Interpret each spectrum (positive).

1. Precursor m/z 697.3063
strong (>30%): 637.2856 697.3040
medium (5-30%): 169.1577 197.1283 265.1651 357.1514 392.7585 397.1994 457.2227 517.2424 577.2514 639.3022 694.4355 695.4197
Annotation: Ion formula probably C32H50NaO15+. A better scan would help confirm this. Observed at 5.2 min.

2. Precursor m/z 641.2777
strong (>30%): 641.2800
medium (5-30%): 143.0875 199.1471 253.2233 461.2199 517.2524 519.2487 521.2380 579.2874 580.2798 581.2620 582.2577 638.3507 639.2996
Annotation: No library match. No confident formula. Observed at 5.3 min.

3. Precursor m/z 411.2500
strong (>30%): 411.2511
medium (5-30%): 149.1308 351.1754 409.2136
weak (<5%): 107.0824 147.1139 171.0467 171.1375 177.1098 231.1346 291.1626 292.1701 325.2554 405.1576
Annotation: Ion formula probably C24H36NaO4+. A better scan would help confirm this. Observed at 5.1 min.

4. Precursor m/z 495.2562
strong (>30%): 495.2565 [precursor]
medium (5-30%): 109.1011 [C8H13+] 175.1483 [C13H19+] 235.1686 [C15H23O2+] 236.1692 296.1992 [C17H28O4+•] 317.1709 [C17H26NaO4+] 355.2131 375.2163 [C22H31O5+] 377.1918 [C19H30NaO6+] 415.2294 436.2408 [C22H37NaO7+•] 437.2114 [C21H34NaO8+ (C3H6O lost)] 493.2421
Annotation: Ion formula probably C24H40NaO9+. A better scan would help confirm this. Observed at 5.3 min.

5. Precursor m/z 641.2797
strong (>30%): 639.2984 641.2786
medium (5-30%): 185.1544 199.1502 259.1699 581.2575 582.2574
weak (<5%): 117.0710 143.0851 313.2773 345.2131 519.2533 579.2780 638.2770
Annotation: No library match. No confident formula. Neutral losses: C2H4O2 to 581.2575. By mass alone: 143.0851 C11H11+. Observed at 5.3 min.

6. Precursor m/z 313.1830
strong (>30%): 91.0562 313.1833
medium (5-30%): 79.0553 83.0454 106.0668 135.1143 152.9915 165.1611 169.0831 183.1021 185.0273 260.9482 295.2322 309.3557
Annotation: Ion formula probably C17H29O3S+. Some main peaks are unassigned, so the spectrum may be mixed. Observed at 5.3 min.

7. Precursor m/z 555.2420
strong (>30%): 553.2612 555.2401 [precursor]
medium (5-30%): 171.1380 [C10H19O2+] 173.1328 [C13H17+] 435.1940 495.2219
weak (<5%): 89.0608 117.0707 174.1360 233.1542 [C15H21O2+] 373.2011 [C22H29O5+] 433.2162 [C22H34NaO7+] 435.2299 493.2377 [C24H38NaO9+ (CH2O3 lost)]
Annotation: Ion formula probably C25H40NaO12+. This ion alone may not settle the call. Observed at 5.1 min.

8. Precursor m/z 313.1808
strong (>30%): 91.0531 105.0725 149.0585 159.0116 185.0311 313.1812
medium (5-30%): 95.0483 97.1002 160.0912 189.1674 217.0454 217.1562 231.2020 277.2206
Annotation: Likely formula C20H24O3 ([M+H]+, ion C20H25O3+). Some main peaks are unassigned, so the spectrum may be mixed. Observed at 5.4 min.

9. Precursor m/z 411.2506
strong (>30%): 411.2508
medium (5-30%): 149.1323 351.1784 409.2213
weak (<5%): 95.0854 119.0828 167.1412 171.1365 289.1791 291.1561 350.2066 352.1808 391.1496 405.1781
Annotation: Ion formula probably C24H36NaO4+. A better scan would help confirm this. Observed at 5.2 min.

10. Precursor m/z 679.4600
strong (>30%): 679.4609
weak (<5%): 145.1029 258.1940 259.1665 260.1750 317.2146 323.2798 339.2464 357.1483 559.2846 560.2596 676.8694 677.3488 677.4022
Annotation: Composition C33H68NaO12+; not identified further. This ion alone may not settle the call. Observed at 5.3 min.

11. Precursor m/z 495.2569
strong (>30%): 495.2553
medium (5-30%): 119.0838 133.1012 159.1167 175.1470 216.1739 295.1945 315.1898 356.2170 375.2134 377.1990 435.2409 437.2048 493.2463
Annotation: Ion formula probably C24H40NaO9+. A better scan would help confirm this. Observed at 5.4 min.

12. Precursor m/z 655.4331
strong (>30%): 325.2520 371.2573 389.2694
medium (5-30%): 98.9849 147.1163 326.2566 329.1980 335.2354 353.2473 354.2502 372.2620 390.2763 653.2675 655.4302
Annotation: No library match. No confident formula. By mass alone: 147.1163 C11H15+. Observed at 5.2 min.

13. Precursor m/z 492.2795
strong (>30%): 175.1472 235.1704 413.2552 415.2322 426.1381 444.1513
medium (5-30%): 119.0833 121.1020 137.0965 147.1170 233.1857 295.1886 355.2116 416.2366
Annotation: Ion formula probably C23H42NO10+. A better scan would help confirm this. Observed at 5.3 min.

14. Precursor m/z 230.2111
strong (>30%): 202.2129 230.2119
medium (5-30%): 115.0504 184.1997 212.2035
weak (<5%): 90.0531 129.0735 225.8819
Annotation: Composition C13H28NO2+; not identified further. A better scan would help confirm this. Observed at 5.2 min.

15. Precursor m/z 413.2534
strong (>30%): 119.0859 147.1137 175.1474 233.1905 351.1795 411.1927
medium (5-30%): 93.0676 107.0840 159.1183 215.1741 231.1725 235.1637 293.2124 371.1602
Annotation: Ion formula probably C22H37O7+. Observed at 5.4 min.

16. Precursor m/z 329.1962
strong (>30%): 149.1318 [C11H17+]
medium (5-30%): 79.0561 83.0875 93.0691 [C7H9+] 95.0872 107.0837 108.0872 109.0997 121.1010 [C9H13+] 150.1370 267.1999 270.2083
weak (<5%): 177.1297 189.1654
Annotation: Likely formula C17H28O6 ([M+H]+, ion C17H29O6+). A better scan would help confirm this. Observed at 5.2 min.

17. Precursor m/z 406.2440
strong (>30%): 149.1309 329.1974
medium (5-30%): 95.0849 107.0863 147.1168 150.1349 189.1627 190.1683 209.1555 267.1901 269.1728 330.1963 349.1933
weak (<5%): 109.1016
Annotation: Ion formula probably C19H36NO8+. A better scan would help confirm this. Some main peaks are unassigned, so the spectrum may be mixed. Observed at 5.2 min.

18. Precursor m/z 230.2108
strong (>30%): 202.2171 [C12H28NO+ (CO lost)] 230.2103 [precursor]
medium (5-30%): 203.2211 212.2040
weak (<5%): 85.1024 107.0841 109.1016 [C8H13+] 165.1636 [C12H21+ (CH7NO2 lost)] 184.2092 213.2030 215.1625 218.8685
Annotation: Likely formula C13H27NO2 ([M+H]+, ion C13H28NO2+). A better scan would help confirm this. Observed at 5.2 min.

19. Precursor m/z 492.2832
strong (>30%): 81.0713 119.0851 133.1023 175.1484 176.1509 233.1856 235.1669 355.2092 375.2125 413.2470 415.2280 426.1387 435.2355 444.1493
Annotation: Ion formula probably C23H42NO10+. A better scan would help confirm this. Observed at 5.4 min.

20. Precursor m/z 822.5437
strong (>30%): 171.1381 [C10H19O2+ (*CCOC(=O)CCCCCCC)] 822.5402 [precursor]
medium (5-30%): 89.0599 [C4H9O2+ (*CCOCCO)] 133.0872 172.1449 805.5317
weak (<5%): 87.0433 177.1128 221.1363 259.1925 683.3951
Annotation: [M+NH4]+ of C38H76O17, probably CCCCCCCC(=O)OCCOCCOCCOCCOCCOCCOCCOCCOCCOCCOCCOCCOCCOCCOCCO. Likely class: Fatty Acyls. Observed at 5.1 min.
Ranked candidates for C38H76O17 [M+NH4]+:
CCCCCCCC(=O)OCCOCCOCCOCCOCCOCCOCCOCCOCCOCCOCCOCCOCCOCCOCCO (0.70)
CCCCC(CC)C(=O)OCCOCCOCCOCCOCCOCCOCCOCCOCCOCCOCCOCCOCCOCCOCCO (0.04)
something else (0.26)

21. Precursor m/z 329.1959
strong (>30%): 149.1322 [C11H17+]
medium (5-30%): 79.0544 [C6H7+] 93.0697 [C7H9+] 107.0855 [C8H11+] 121.1013 [C9H13+] 150.1342
weak (<5%): 81.0685 108.0902 189.1681
Annotation: Likely formula C17H28O6 ([M+H]+, ion C17H29O6+). Likely class: Carboxylic acids and derivatives. Observed at 5.2 min.

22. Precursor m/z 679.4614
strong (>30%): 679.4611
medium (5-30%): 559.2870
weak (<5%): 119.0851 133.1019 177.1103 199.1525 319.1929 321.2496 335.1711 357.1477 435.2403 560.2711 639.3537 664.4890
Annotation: Composition C33H68NaO12+; not identified further. This ion alone may not settle the call. Observed at 5.3 min.

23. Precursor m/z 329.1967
strong (>30%): 149.1330 [C11H17+]
medium (5-30%): 81.0696 [C6H9+] 93.0695 [C7H9+] 107.0865 121.0996 150.1378
weak (<5%): 83.0845 85.0646 329.1992
Annotation: Likely formula C17H28O6 ([M+H]+, ion C17H29O6+). Likely class: Carboxylic acids and derivatives. Observed at 5.3 min.

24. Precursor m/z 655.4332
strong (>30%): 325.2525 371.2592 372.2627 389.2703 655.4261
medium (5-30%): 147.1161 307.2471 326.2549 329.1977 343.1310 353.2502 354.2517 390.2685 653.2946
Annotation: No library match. No confident formula. By mass alone: 147.1161 C11H15+. Observed at 5.2 min.

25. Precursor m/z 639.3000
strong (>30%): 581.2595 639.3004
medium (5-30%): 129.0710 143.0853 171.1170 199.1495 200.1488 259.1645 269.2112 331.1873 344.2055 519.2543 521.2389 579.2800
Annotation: Ion formula probably C30H48NaO13+. A better scan would help confirm this. Observed at 5.3 min.

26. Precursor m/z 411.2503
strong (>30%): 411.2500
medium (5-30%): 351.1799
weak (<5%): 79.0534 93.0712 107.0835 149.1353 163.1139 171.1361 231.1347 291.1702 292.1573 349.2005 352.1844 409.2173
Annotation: Ion formula probably C24H36NaO4+. A better scan would help confirm this. Observed at 5.1 min.

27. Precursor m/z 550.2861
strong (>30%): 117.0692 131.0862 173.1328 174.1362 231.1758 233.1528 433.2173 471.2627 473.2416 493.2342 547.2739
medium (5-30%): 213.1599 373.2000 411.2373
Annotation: Ion formula probably C25H44NO12+. A better scan would help confirm this. Observed at 5.1 min.

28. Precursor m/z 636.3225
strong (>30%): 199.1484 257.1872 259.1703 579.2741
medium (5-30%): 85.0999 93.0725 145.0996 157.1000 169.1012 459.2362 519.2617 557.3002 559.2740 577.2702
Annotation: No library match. No confident formula. By mass alone: 169.1012 C13H13+, 157.1000 C12H13+, 85.0999 C6H13+. Observed at 5.3 min.

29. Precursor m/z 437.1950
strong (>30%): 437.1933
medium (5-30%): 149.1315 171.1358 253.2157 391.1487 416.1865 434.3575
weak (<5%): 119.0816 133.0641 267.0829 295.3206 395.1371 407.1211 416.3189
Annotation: Ion formula probably C24H30NaO6+. A better scan would help confirm this. Observed at 5.2 min.

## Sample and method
Organism: Homo sapiens
Acquired on: maXis
Study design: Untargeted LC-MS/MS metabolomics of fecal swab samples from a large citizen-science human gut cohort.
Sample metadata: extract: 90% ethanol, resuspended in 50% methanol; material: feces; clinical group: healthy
Study: AmericanGut3K dataset
MassIVE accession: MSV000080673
